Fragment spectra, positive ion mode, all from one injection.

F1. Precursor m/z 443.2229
124.086 1000 | 123.080 569 | 123.041 346 | 255.120 342 = C11H20NaO5+ | 197.078 295 | 97.064 269 = C6H9O+ | 137.056 246 | 181.084 221 = C8H14NaO3+ | 237.108 190 | 139.074 183 | 99.044 181 = C5H7O2+ | 107.085 171 = C8H11+ | 137.094 159 = C7H14NaO+ | 183.062 159 = C7H12NaO4+ | 209.079 153 | 179.103 149 = C9H16NaO2+ | 223.096 146 | 311.141 144 | 163.073 129 = C8H12NaO2+ | 193.085 129 | 195.101 125 | 109.099 125
Annotation?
Ion formula probably C20H36NaO9+. A better scan would help confirm this. Eluted at 11.8 min.

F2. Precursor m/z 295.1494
237.108 1000 | 179.066 863 | 123.041 279 | 235.129 273 = C12H20NaO3+ loss of C2H4O2 | 293.133 246 | 207.095 244 | 295.146 217 | 195.099 208 = C9H16NaO3+ | 235.095 172 = C11H16NaO4+ loss of C3H8O | 293.172 120 | 238.112 119 | 223.095 93 = C10H16NaO4+ loss of C4H8O | 121.064 90 | 179.103 90 | 123.076 79 | 209.077 78 | 163.074 62 = C8H12NaO2+ | 249.111 59 = C12H18NaO4+ loss of C2H6O | 165.086 57 | 180.071 54 | 137.055 50 | 181.081 48
Identity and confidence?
Ion formula probably C14H24NaO5+. Eluted at 12.4 min.
Chance of each structure for C14H24O5 [M+Na]+: 1,2-bis[(4S)-2,2-dimethyl-1,3-dioxolan-4-yl]but-3-en-2-ol, C=CC(O)(CC1COC(C)(C)O1)C1COC(C)(C)O1: 16%; something else: 84%

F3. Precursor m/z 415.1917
209.078 1000 | 255.120 541 = C11H20NaO5+ | 123.042 510 | 267.118 321 | 415.189 311 | 183.064 307 = C7H12NaO4+ | 223.092 280 | 251.087 190 | 197.079 174 | 211.090 155 | 179.067 152 = C8H12NaO3+ | 225.109 148 = C10H18NaO4+ | 207.098 145 = C10H16NaO3+ | 413.213 136 | 413.284 134 | 195.095 133 | 224.099 132 | 210.084 132 | 137.057 127 | 138.062 114 | 281.134 107 = C13H22NaO5+ | 256.124 106
Identity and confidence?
Ion formula probably C18H32NaO9+. This ion alone may not settle the call. Eluted at 12.6 min.

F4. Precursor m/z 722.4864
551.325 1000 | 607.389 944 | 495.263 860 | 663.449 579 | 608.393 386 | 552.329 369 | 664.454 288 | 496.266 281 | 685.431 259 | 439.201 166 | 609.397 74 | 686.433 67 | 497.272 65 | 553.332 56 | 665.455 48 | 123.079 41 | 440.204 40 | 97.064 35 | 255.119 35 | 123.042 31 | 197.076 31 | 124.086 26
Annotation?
Ranked ion formulas (unconfirmed): C40H68NO10+ (score 0.20, explains 87%). Eluted at 11.5 min.

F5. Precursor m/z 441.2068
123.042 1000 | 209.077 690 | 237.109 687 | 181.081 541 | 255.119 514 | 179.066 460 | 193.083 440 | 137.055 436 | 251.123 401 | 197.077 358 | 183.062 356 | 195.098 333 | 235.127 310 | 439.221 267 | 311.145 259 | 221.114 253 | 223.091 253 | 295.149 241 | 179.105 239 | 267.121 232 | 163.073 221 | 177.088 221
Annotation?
Mass differences fit C6H10O4 to 295.149. Eluted at 12.3 min.

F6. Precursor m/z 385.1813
255.118 1000 | 123.041 851 | 183.062 784 = C7H12NaO4+ | 197.077 319 | 181.083 258 = C8H14NaO3+ | 195.098 255 = C9H16NaO3+ | 121.061 251 = C6H10NaO+ | 237.108 218 | 223.094 218 = C10H16NaO4+ | 137.056 214 | 383.205 184 | 138.063 171 | 179.067 166 = C8H12NaO3+ | 253.103 159 = C11H18NaO5+ | 179.103 124 = C9H16NaO2+ | 385.183 122 = C17H30NaO8+ precursor | 177.086 121 | 209.080 121 | 225.074 98 = C9H14NaO5+ | 211.093 97 = C9H16NaO4+ | 165.050 93 | 163.073 89 = C8H12NaO2+
What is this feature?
Ion formula probably C17H30NaO8+. Eluted at 12.5 min.

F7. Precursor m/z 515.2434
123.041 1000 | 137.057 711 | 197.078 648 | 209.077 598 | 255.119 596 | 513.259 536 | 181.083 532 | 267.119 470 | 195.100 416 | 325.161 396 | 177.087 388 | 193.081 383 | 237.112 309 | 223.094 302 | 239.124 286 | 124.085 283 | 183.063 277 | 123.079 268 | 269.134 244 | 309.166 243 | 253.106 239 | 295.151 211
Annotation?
Unassigned. Eluted at 12.1 min.

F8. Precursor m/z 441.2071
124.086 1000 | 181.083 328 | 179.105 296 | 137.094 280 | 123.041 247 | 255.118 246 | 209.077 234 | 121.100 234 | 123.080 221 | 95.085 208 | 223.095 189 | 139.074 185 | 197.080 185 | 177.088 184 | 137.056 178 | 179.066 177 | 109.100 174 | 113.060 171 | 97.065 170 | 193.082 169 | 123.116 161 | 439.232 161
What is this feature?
Not annotated. Eluted at 11.5 min.

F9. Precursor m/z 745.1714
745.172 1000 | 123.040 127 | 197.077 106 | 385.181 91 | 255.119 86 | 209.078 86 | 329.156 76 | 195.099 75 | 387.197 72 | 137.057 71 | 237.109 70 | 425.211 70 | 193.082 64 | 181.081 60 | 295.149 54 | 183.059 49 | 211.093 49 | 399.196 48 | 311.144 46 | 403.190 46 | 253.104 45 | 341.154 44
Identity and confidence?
Ranked ion formulas (unconfirmed): C33H33N2O18+ (score 0.08, explains 96%). Eluted at 12.2 min.

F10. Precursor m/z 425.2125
124.086 1000 | 123.080 381 | 123.042 319 | 237.108 229 | 181.081 187 | 193.082 186 | 109.100 176 | 121.100 160 | 195.097 155 | 293.137 137 = C14H22NaO5+ | 251.123 130 | 111.044 127 = C6H7O2+ | 137.096 126 = C9H13O+ | 425.215 119 = C20H34NaO8+ precursor | 209.076 118 | 307.148 116 | 179.067 109 = C8H12NaO3+ | 251.085 102 | 123.115 101 | 177.088 96 = C9H14NaO2+ | 111.079 94 | 179.107 93
Which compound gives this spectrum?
Ion formula probably C20H34NaO8+. This spectrum alone may not be enough to confirm it. Eluted at 11.5 min.

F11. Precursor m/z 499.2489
124.086 1000 | 123.080 743 | 123.041 584 | 237.109 413 | 113.059 383 = C6H9O2+ | 181.083 347 = C8H14NaO3+ | 179.105 333 | 97.064 332 | 255.120 313 = C11H20NaO5+ | 137.055 309 | 137.097 272 = C9H13O+ | 209.078 264 | 121.101 251 = C9H13+ | 251.122 244 | 139.073 227 = C6H12NaO2+ | 183.060 219 | 223.093 213 = C10H16NaO4+ | 197.075 208 | 109.100 205 | 179.067 202 = C8H12NaO3+ | 111.081 198 = C7H11O+ | 295.146 188
What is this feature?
Ion formula probably C23H40NaO10+. Eluted at 11.6 min.

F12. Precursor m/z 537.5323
282.278 1000 = C18H36NO+ | 283.281 196 | 299.304 182 = C18H39N2O+ | 281.294 157 = C18H37N2+ | 300.305 29 | 537.532 21 = C34H69N2O2+ precursor
What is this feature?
[M+H]+ of C34H68N2O2; a weak lead is N-[2-(hexadecanoylamino)ethyl]hexadecanamide, CCCCCCCCCCCCCCCC(=O)NCCNC(=O)CCCCCCCCCCCCCCC or something close to it. Eluted at 11.8 min.
Chance of each structure for C34H68N2O2 [M+H]+: N-[2-(hexadecanoylamino)ethyl]hexadecanamide, CCCCCCCCCCCCCCCC(=O)NCCNC(=O)CCCCCCCCCCCCCCC: 68%; something else: 32%

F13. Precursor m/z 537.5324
282.278 1000 = C18H36NO+ | 299.304 204 = C18H39N2O+ | 283.281 197 | 281.294 159 = C18H37N2+ | 300.307 54 | 124.086 37 | 123.080 32 | 537.533 24 = C34H69N2O2+ precursor | 284.285 23
Identity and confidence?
[M+H]+ of C34H68N2O2; a weak lead is N-[2-(hexadecanoylamino)ethyl]hexadecanamide, CCCCCCCCCCCCCCCC(=O)NCCNC(=O)CCCCCCCCCCCCCCC or something close to it. Class: Fatty Acyls. Eluted at 11.7 min.
Chance of each structure for C34H68N2O2 [M+H]+: N-[2-(hexadecanoylamino)ethyl]hexadecanamide, CCCCCCCCCCCCCCCC(=O)NCCNC(=O)CCCCCCCCCCCCCCC: 68%; something else: 32%

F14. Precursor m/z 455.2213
123.041 1000 | 209.077 983 | 181.084 665 = C8H14NaO3+ | 137.057 441 | 193.082 418 | 267.118 407 = C12H20NaO5+ | 255.120 387 = C11H20NaO5+ | 237.109 384 | 455.222 381 = C21H36NaO9+ precursor | 197.077 353 | 195.099 314 = C9H16NaO3+ | 207.097 313 | 223.093 286 = C10H16NaO4+ | 121.061 281 | 265.137 269 | 325.162 263 = C15H26NaO6+ | 177.089 259 = C9H14NaO2+ | 253.103 251 = C11H18NaO5+ | 453.243 246 | 221.113 241 = C11H18NaO3+ | 295.152 227 | 269.132 212
Which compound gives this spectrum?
Ion C21H36NaO9+, likely [M+Na]+ of C21H36O9; structure open. Eluted at 12.4 min.

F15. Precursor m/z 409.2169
124.086 1000 | 123.079 356 | 409.216 306 | 137.095 273 | 179.104 249 = C9H16NaO2+ | 237.107 247 | 193.084 240 = C9H14NaO3+ | 223.092 227 | 407.201 193 | 123.041 180 | 109.101 171 = C8H13+ | 121.102 170 = C9H13+ | 135.116 163 | 181.082 158 = C8H14NaO3+ | 351.172 153 | 95.084 138 | 179.068 138 = C8H12NaO3+ | 349.199 137 = C18H30NaO5+ loss of C2H4O2 | 209.073 128 | 123.117 126 = C9H15+ | 235.129 126 = C12H20NaO3+ | 177.091 118
Best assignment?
Ion formula probably C20H34NaO7+. This spectrum alone may not be enough to confirm it. Eluted at 11.4 min.

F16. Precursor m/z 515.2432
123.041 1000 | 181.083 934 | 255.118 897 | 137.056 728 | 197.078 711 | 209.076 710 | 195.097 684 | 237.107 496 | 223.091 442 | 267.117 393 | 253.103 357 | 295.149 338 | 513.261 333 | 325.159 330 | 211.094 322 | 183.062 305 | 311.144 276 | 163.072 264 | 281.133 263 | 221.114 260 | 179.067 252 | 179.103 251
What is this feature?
Unknown. Eluted at 12.4 min.

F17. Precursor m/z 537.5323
282.278 1000 = C18H36NO+ | 283.281 203 | 299.304 176 = C18H39N2O+ | 281.294 152 = C18H37N2+ | 300.307 31 | 537.533 26 = C34H69N2O2+ precursor | 284.285 24
Which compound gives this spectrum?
[M+H]+ of C34H68N2O2; a weak lead is N-[2-(hexadecanoylamino)ethyl]hexadecanamide, CCCCCCCCCCCCCCCC(=O)NCCNC(=O)CCCCCCCCCCCCCCC or something close to it. Eluted at 11.8 min.
Chance of each structure for C34H68N2O2 [M+H]+: N-[2-(hexadecanoylamino)ethyl]hexadecanamide, CCCCCCCCCCCCCCCC(=O)NCCNC(=O)CCCCCCCCCCCCCCC: 68%; something else: 32%

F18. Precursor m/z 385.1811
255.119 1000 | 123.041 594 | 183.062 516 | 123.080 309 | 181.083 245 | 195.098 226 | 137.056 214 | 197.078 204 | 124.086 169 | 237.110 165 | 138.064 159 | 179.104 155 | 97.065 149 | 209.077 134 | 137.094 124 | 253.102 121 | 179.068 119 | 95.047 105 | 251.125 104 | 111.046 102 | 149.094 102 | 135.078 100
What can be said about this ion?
By mass alone: 111.046 C6H7O2+. Eluted at 12.0 min.

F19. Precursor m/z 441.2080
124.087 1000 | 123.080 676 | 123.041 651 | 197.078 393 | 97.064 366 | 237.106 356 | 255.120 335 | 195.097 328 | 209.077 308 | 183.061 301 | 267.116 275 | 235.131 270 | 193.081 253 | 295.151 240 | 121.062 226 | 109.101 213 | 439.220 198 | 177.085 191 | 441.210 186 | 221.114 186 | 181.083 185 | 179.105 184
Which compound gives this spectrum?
Mass differences fit C6H10O4 to 295.151. Eluted at 11.8 min.

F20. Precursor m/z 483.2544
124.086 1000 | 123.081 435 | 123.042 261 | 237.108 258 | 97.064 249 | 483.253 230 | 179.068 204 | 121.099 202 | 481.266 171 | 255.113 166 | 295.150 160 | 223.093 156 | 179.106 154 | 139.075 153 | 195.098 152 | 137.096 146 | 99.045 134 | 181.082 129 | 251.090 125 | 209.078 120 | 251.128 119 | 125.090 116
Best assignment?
Ranked ion formulas (unconfirmed): C23H40NaO9+ (score 0.09, explains 95%). Eluted at 11.6 min.

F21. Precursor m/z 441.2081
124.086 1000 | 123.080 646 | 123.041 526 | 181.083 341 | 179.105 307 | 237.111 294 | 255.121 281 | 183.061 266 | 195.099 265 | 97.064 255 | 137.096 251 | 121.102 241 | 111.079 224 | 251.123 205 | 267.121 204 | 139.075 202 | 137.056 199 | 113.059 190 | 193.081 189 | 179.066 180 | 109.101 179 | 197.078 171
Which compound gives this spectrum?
Unassigned. Eluted at 11.4 min.

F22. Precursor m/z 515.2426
123.041 1000 | 197.077 735 | 181.082 715 | 237.109 611 | 255.118 544 | 209.077 534 | 195.097 532 | 137.056 510 | 223.092 397 = C7H15N2O6+ | 251.125 367 | 513.259 350 | 253.140 332 | 193.082 330 = C6H13N2O5+ | 295.151 330 | 267.115 329 | 183.064 288 | 325.160 276 | 311.145 273 | 139.073 271 | 235.128 267 | 271.114 263 | 253.103 244
Identity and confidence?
Ion formula probably C21H35N6O9+. This spectrum alone may not be enough to confirm it. Eluted at 12.4 min.

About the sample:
Organism: Homo sapiens
Instrument: maXis
Sample: extract: 90% ethanol, resuspended in 50% methanol; method: C18 RP-UHPLC, positive ESI, Bruker maXis Impact HD; material: feces (swab extract)
Dataset: feeding study
Accession: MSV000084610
